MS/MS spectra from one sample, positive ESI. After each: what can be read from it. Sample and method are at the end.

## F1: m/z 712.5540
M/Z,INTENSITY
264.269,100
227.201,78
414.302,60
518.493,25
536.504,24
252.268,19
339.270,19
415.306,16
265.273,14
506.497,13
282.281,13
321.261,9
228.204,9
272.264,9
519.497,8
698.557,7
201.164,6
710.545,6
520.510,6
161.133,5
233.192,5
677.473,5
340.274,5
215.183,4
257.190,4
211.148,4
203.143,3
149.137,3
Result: Best ion formula, uncertain: C44H74NO6+. Estimated probability 0.69. RT = 9.5 min.
Possible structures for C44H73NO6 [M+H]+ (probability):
CCCCCC=CCC=CCCCCCCCC(=O)OC1CCC2(C)C(CCC3C2CC(O)C2(C)C(C(C)CCC(=O)NCC(=O)O)CCC32)C1, p=40%
other, p=60%
Peak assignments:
161.133 = C12H17+
201.164 = C15H21+
227.201 = C14H27O2+
233.192 = C16H25O+
257.190 = C18H25O+
264.269 = C18H34N+
282.281 = C18H36NO+
321.261 = C24H33+
339.270 = C24H35O+
414.302 = C26H40NO3+
506.497 = C33H64NO2+
518.493 = C34H64NO2+
520.510 = C34H66NO2+
536.504 = C34H66NO3+

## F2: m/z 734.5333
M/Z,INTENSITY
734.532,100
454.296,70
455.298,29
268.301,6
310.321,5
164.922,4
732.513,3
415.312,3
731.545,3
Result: Tentatively CCCCCC=CCC=CCCCCCCCC(=O)OC1CCC2(C)C(CCC3C2CC(O)C2(C)C(C(C)CCC(=O)NCC(=O)O)CCC32)C1 or a related isomer (C44H73NO6, [M+Na]+). Class: Steroids and steroid derivatives. A better scan would help confirm this. Estimated probability 0.50. RT = 9.5 min.
Possible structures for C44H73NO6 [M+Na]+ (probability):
CCCCCC=CCC=CCCCCCCCC(=O)OC1CCC2(C)C(CCC3C2CC(O)C2(C)C(C(C)CCC(=O)NCC(=O)O)CCC32)C1, p=50%
other, p=50%
Peak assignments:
268.301 = C18H38N+
734.532 = C44H73NNaO6+ (precursor)

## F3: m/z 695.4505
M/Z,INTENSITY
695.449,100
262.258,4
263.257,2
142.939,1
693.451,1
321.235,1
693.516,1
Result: Best ion formula, uncertain: C40H64NaO8+. A better scan would help confirm this. RT = 9.3 min

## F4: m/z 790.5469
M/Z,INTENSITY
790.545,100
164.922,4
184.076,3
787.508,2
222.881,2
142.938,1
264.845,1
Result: Best ion formula, uncertain: C45H77NO8P+. A better scan would help confirm this. RT = 9.1 min

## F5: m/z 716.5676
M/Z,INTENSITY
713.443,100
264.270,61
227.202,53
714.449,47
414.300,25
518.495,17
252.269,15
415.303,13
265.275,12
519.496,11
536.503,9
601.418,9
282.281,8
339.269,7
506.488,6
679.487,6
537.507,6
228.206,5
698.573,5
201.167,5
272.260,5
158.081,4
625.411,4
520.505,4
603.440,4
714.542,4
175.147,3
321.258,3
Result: Best ion formula, uncertain: C40H78NO9+. Class: Sphingolipids. Estimated probability 0.88. RT = 9.6 min.
Peak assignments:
158.081 = C7H12NO3+
227.202 = C14H27O2+
252.269 = C17H34N+
264.270 = C18H34N+
272.260 = C16H34NO2+
282.281 = C18H36NO+
339.269 = C24H35O+
518.495 = C34H64NO2+
519.496 = C38H63+
536.503 = C34H66NO3+
537.507 = C38H65O+

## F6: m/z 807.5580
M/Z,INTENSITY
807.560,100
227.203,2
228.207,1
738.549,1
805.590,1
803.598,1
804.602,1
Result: Composition C44H80NaO11+; not identified further. Another ion of the same compound would help confirm this. RT = 9.4 min

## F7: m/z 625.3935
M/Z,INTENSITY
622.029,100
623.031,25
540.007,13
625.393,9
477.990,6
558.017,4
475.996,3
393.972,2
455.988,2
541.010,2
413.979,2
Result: Best ion formula, uncertain: C32H58NaO10+. Another ion of the same compound would help confirm this. Much of the strong signal is not assigned to this ion. RT = 9.2 min

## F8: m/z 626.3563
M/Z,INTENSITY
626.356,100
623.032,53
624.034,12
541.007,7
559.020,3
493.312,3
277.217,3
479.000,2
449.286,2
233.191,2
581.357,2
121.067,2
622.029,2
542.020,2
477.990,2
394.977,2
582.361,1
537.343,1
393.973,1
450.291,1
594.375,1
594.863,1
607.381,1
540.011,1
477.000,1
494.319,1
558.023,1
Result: Best ion formula, uncertain: C32H52NO11+. A better scan would help confirm this. RT = 9.0 min

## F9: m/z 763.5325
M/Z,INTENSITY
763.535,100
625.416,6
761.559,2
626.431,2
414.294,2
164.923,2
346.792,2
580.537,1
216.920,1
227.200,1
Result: Composition C42H76NaO10+; not identified further. Another ion of the same compound would help confirm this. RT = 9.5 min

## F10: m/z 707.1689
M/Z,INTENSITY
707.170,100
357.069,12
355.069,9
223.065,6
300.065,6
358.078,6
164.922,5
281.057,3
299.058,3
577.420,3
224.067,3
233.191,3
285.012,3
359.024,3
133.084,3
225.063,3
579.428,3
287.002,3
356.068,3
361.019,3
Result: Likely siloxane background ion. A better scan would help confirm this. Estimated probability 0.93. RT = 9.3 min

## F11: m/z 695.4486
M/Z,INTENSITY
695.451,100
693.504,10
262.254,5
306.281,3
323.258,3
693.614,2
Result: Best ion formula, uncertain: C40H64NaO8+. A better scan would help confirm this. RT = 9.3 min

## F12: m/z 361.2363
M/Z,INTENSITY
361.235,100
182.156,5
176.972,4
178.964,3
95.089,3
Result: Best ion formula, uncertain: C20H34NaO4+. A better scan would help confirm this. RT = 9.0 min

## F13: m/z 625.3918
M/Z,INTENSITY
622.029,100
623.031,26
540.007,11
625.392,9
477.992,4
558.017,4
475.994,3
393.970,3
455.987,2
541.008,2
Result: Best ion formula, uncertain: C32H58NaO10+. Another ion of the same compound would help confirm this. Much of the strong signal is not assigned to this ion. RT = 9.3 min

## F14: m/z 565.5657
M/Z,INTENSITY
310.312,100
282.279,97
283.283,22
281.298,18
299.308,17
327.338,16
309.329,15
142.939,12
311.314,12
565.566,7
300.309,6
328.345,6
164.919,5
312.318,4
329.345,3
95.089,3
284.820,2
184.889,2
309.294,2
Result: Likely N-[2-(hexadecanoylamino)ethyl]octadecanamide, CCCCCCCCCCCCCCCCCC(=O)NCCNC(=O)CCCCCCCCCCCCCCC or a close isomer (C36H72N2O2, [M+H]+). Class: Fatty Acyls. Estimated probability 0.73. RT = 9.4 min.
Possible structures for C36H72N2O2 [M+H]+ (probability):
N-[2-(hexadecanoylamino)ethyl]octadecanamide, CCCCCCCCCCCCCCCCCC(=O)NCCNC(=O)CCCCCCCCCCCCCCC, p=73%
other, p=27%
Peak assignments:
281.298 = C18H37N2+
282.279 = C18H36NO+
299.308 = C18H39N2O+
309.329 = C20H41N2+
310.312 = C20H40NO+
327.338 = C20H43N2O+
565.566 = C36H73N2O2+ (precursor)

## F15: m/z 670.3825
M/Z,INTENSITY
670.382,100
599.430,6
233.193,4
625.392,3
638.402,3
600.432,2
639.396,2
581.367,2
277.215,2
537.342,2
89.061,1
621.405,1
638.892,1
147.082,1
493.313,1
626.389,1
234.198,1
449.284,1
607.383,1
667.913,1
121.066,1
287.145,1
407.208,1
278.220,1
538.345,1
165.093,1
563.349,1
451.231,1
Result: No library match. Formula: undetermined. Fragments with one fitting formula: 89.061 C4H9O2+. Possible markers: 89.061 (polyethylene glycol unit). RT = 9.0 min

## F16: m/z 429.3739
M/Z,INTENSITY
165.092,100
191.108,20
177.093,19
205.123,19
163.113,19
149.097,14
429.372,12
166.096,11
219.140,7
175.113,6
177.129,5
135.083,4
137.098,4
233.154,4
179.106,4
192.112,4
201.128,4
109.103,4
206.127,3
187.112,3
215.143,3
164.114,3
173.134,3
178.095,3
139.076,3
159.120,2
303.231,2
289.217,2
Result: Likely formula C29H48O2 ([M+H]+, ion C29H49O2+). Class: Prenol lipids. Estimated probability 0.73. RT = 9.8 min.
Possible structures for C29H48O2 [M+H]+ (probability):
C=C(C)CCCC(C)CCCC(C)CCCC1(C)CCc2c(C)c(O)c(C)c(C)c2O1, p=30%
C=C(C)C(CCC(C)CCCC(C)C)CCC1(C)CCc2c(C)c(O)c(C)c(C)c2O1, p=3%
other, p=67%
Peak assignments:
137.098 = C9H13O+
149.097 = C10H13O+
163.113 = C11H15O+
165.092 = C10H13O2+
175.113 = C12H15O+
177.093 = C11H13O2+
177.129 = C12H17O+
191.108 = C12H15O2+
205.123 = C13H17O2+
219.140 = C14H19O2+
233.154 = C15H21O2+
429.372 = C29H49O2+ (precursor)

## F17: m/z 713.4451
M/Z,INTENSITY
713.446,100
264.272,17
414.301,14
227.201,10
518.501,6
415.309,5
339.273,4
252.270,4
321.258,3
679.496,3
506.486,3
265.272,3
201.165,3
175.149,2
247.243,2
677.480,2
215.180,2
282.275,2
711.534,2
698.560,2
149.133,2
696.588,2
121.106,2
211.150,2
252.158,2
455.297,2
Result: Likely formula C36H66O12 ([M+Na]+, ion C36H66NaO12+). Another ion of the same compound would help confirm this. Estimated probability 0.85. RT = 9.6 min.
Peak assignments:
149.133 = C11H17+
201.165 = C15H21+
211.150 = C16H19+
227.201 = C14H27O2+
339.273 = C24H35O+
713.446 = C36H66NaO12+ (precursor)

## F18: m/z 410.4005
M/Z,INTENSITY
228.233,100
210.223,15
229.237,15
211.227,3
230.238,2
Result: Composition C26H52NO2+; not identified further. Class: Fatty Acyls. A better scan would help confirm this. Estimated probability 0.95. RT = 9.5 min.
Peak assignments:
210.223 = C14H28N+
228.233 = C14H30NO+

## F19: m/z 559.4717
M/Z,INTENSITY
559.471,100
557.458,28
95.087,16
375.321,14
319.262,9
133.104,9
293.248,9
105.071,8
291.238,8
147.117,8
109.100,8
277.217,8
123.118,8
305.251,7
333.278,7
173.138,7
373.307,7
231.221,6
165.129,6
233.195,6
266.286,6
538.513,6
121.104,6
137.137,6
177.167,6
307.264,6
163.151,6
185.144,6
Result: Best ion formula, uncertain: C36H63O4+. A better scan would help confirm this. RT = 9.7 min

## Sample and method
Source: Homo sapiens
Acquired on: maXis
Preparation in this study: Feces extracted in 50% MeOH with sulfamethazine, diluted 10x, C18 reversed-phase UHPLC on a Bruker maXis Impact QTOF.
Extract: 50% methanol
Method: C18 RP-UHPLC, Bruker maXis Impact
Material: feces
Clinical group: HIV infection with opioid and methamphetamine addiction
Treatment: with buffer
Dataset: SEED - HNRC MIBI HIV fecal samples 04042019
Keywords: CMI, SEED, HIV, fecal, Human
